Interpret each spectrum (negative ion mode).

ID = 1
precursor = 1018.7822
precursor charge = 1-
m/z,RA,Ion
269.2483,39,C17H33O2-
277.2168,68,C18H29O2-
281.2494,33,C18H33O2-
295.2657,19,
303.2329,100,C20H31O2-
304.2325,9,
305.2508,14,
337.4083,9,
Result: Tentative composition C60H109NO9P-. Elutes at 19.5 min. Energy setting: 30.
Candidates for C60H110NO9P [M-H]-, with the chance of each: CCC=CCC=CCC=CCC=CCCCCCCC(=O)OC(COC(=O)CCCCCCCCCCCCCCCC)COP(=O)(O)OCCNC(=O)CCCCCCCCCCCCCCCCC, p=0.05; CCCCCC=CCC=CCC=CCCCCC(=O)OC(COC(=O)CCCCCCCCCCCCCCCCCC)COP(=O)(O)OCCNC(=O)CCCCCCCCCC=CCCCCCC, p=0.04; CCC=CCC=CCC=CCCCCCCCC(=O)OCC(COP(=O)(O)OCCNC(=O)CCCCCCCC=CCCCCCCCC)OC(=O)CCCCCCCCCCCCCCCCCC, p=0.04; other, p=0.87

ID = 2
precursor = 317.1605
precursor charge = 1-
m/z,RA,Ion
59.0138,100,C2H3O2-
73.0296,14,C3H5O2-
87.0091,21,C3H3O3-
99.0454,39,C5H7O2-
102.8598,12,
113.0607,16,C6H9O2-
172.7901,13,
176.8790,14,
179.7854,13,
188.9403,14,
234.9764,15,
235.9745,19,
257.1358,18,
317.1605,34,C15H25O7- (precursor)
Result: The ion is C15H25O7-. This scan alone may not settle the call. Elutes at 19.5 min. Energy setting: 30.

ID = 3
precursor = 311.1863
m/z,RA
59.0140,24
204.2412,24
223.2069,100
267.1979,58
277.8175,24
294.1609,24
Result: The ion is C17H27O5-. The spectrum may be mixed. Elutes at 19.5 min. Energy setting: 30.

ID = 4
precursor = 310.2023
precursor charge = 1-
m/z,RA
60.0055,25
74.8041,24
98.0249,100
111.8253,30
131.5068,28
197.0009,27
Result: Tentative composition C17H28NO4-. Some main peaks are unassigned, so the spectrum may be mixed. Elutes at 19.5 min. Energy setting: 30.

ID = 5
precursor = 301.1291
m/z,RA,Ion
59.0138,100,C2H3O2-
92.8783,22,
99.0449,21,C5H7O2-
104.0715,22,
121.0294,81,C7H5O2-
127.8348,23,
178.1035,19,
226.2298,18,
301.1276,28,C14H21O7- (precursor)
Result: Tentative composition C14H21O7-. This scan alone may not settle the call. The spectrum may be mixed. Elutes at 19.5 min. Energy setting: 30.

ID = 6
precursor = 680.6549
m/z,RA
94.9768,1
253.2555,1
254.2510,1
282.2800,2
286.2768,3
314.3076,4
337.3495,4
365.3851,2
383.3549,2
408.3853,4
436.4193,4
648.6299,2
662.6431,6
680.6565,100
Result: The ion is C43H86NO4-. Elutes at 19.5 min. Energy setting: 30.

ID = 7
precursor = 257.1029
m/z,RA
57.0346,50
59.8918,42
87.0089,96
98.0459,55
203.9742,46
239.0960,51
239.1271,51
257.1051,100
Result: Tentative composition C12H17O6-. The spectrum may be mixed. Elutes at 19.5 min. Energy setting: 30.

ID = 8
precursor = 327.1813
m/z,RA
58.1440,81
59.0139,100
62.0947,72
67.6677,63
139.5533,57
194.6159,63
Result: Tentative composition C17H27O6-. This scan alone may not settle the call. Some main peaks are unassigned, so the spectrum may be mixed. The spectrum may be mixed. Elutes at 19.5 min. Energy setting: 30.

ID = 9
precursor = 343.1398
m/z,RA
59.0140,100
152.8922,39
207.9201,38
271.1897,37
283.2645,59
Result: Tentative composition C16H23O8-. This scan alone may not settle the call. Some main peaks are unassigned, so the spectrum may be mixed. The spectrum may be mixed. Elutes at 19.5 min. Energy setting: 30.

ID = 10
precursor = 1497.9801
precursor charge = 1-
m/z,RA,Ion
152.9958,100,C3H6O5P-
204.9256,12,
277.2181,25,C18H29O2-
279.2332,73,C18H31O2-
281.2495,63,C18H33O2-
299.7626,11,
303.2329,98,C20H31O2-
305.2498,82,
415.2279,17,C28H31O3-
417.2411,32,C21H38O6P-
439.2299,35,
441.2381,16,
457.2428,15,
663.5734,12,
717.4474,11,
719.4705,35,
721.4854,20,
1497.9728,34,C85H143O17P2- (precursor)
Result: Ion C85H143O17P2-, likely [M-H]- of C85H144O17P2; structure open. Elutes at 19.5 min. Energy setting: 30.

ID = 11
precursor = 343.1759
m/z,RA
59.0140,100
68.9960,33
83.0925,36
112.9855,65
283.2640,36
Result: The ion is C17H27O7-. Some main peaks are unassigned, so the spectrum may be mixed. The spectrum may be mixed. Elutes at 19.5 min. Energy setting: 30.

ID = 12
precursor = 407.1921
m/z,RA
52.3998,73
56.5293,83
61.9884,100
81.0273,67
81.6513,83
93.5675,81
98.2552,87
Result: Tentative composition C18H31O10-. This scan alone may not settle the call. Some main peaks are unassigned, so the spectrum may be mixed. Elutes at 19.5 min. Energy setting: 30.

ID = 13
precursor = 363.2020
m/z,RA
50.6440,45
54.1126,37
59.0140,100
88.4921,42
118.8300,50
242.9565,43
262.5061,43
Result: The ion is C17H31O8-. This scan alone may not settle the call. Some main peaks are unassigned, so the spectrum may be mixed. The spectrum may be mixed. Elutes at 19.5 min. Energy setting: 30.

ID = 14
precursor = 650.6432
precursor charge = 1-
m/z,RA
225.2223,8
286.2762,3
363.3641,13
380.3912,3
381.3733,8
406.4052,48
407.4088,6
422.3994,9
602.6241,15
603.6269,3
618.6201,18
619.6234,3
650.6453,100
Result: Formula candidates: C42H84NO3-, score 0.53. Top candidate: [M-H]- of C42H85NO3. Under C42H84NO3-: peaks explained: 618.6201 C41H80NO2-, 602.6241 C41H80NO-, 422.3994 C27H52NO2-, 406.4052 C27H52NO-, 381.3733 C25H49O2-, 363.3641 C25H47O-, 225.2223 C15H29O-. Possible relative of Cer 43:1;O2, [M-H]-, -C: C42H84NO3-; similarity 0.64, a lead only. Elutes at 19.5 min. Energy setting: 30.

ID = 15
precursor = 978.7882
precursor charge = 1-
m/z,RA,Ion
267.2330,100,C17H31O2-
268.2365,9,
279.2337,12,C18H31O2-
281.2489,12,C18H33O2-
Result: Ion C58H109NO8P-, likely [M-H]- of C58H110NO8P; structure open. This scan alone may not settle the call. Elutes at 19.5 min. Energy setting: 30.
Candidates for C58H110NO8P [M-H]-, with the chance of each: CCCCCCCCC=CCCCCCCCC(=O)NCCOP(=O)(O)OCC(COC=CCCCCCCCCCCCCC(C)C)OC(=O)CCCCC=CCCCCCCCCCCC, p=0.17; CCCCCCCCC=CCCCCCCC=COCC(COP(=O)(O)OCCNC(=O)CCCCCCCC=CCCCCCCCC)OC(=O)CCCCCCCCCCCCCCCC, p=0.04; other, p=0.79

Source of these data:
Organism: Caenorhabditis elegans
Acquired on: Thermo Orbitrap ID-X Tribrid
Study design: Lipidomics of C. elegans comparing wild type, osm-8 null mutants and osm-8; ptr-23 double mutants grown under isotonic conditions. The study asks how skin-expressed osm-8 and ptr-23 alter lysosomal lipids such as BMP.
Run details: medium: NGM plates with OP50, 51 mM NaCl; material: whole worms (day 1 adults); genotype: wild type; method: negative mode lipidomics, C18; time: day 1 adult
Data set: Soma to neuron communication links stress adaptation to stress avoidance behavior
